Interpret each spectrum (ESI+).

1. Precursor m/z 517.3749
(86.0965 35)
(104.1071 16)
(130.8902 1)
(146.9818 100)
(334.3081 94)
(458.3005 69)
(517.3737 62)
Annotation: Precursor loses C3H9N to 458.3005. Small ions: 104.1071 C5H14NO+, 86.0965 C5H12N+. No formula scored well. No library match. Eluted at 284 s.

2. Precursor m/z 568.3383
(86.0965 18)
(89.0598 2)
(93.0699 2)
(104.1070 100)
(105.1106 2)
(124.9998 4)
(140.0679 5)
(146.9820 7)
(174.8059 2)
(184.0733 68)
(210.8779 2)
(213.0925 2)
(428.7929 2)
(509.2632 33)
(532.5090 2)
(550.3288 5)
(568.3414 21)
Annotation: Precursor loses C3H9N to 509.2632. Main product ions: 509.2632 C25H43NaO7P+, 104.1070 C5H14NO+, 86.0965 C5H12N+. Best ion formula, uncertain: C28H52NNaO7P+. Eluted at 285 s.

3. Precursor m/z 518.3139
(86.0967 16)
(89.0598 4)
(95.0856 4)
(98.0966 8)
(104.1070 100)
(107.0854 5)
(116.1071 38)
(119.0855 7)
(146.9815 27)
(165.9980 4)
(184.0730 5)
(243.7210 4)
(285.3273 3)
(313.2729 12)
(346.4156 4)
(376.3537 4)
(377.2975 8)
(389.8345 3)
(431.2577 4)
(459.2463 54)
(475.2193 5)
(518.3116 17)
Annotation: Small ions: 119.0855 C9H11+, 107.0854 C8H11+, 104.1070 C5H14NO+, 98.0966 C6H12N+, 86.0967 C5H12N+. No formula scored well. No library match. Eluted at 290 s.

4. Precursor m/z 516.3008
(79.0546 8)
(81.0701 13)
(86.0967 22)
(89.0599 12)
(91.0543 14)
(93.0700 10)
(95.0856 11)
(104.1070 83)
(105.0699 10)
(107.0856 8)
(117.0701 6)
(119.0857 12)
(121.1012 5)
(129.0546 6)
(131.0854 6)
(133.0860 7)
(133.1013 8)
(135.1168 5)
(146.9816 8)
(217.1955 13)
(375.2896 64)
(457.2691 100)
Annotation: Small ions: 104.1070 C5H14NO+, 91.0543 C7H7+, 89.0599 C4H9O2+, 86.0967 C5H12N+, 81.0701 C6H9+. No formula scored well. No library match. Eluted at 291 s.

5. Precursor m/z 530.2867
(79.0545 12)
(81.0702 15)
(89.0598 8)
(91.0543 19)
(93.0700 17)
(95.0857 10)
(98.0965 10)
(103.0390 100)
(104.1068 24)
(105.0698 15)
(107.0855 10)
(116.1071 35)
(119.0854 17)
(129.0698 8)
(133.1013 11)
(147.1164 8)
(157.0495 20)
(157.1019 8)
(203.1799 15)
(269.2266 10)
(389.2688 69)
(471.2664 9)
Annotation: Precursor loses C2H8NO4P to 389.2688. Best ion formula, uncertain: C26H45NO8P+. Eluted at 293 s.

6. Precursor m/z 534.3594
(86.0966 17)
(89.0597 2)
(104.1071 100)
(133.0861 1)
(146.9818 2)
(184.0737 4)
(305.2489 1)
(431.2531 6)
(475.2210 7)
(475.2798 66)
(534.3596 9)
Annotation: Small ions: 104.1071 C5H14NO+, 86.0966 C5H12N+. No formula scored well. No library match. Eluted at 293 s.

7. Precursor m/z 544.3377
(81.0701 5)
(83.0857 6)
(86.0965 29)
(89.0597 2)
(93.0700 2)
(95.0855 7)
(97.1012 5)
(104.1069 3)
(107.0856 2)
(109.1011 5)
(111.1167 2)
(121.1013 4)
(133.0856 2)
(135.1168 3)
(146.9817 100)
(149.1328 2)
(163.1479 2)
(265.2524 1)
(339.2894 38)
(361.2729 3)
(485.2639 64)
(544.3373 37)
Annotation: Precursor loses C3H9N to 485.2639. Likely the lipid LPC 18:1 (C26H52NO7P, [M+Na]+). Eluted at 296 s.

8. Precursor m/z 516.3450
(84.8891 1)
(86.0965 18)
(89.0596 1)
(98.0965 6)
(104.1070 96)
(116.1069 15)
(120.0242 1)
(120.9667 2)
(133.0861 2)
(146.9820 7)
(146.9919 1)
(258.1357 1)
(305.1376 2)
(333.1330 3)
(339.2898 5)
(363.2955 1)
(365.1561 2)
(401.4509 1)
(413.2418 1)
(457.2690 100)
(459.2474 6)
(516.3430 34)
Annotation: Likely formula C25H52NO6P ([M+Na]+, ion C25H52NNaO6P+). Class: Glycerophospholipids. Eluted at 298 s.

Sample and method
Source: Tunicata
Instrument: Q Exactive
Preparation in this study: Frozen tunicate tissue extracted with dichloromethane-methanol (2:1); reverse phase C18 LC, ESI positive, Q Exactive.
Strain: Didemnum sp - Black and cream patch
Method: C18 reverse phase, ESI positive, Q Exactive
Extract: dichloromethane-methanol (2:1)
Material: tunicate tissue
Study: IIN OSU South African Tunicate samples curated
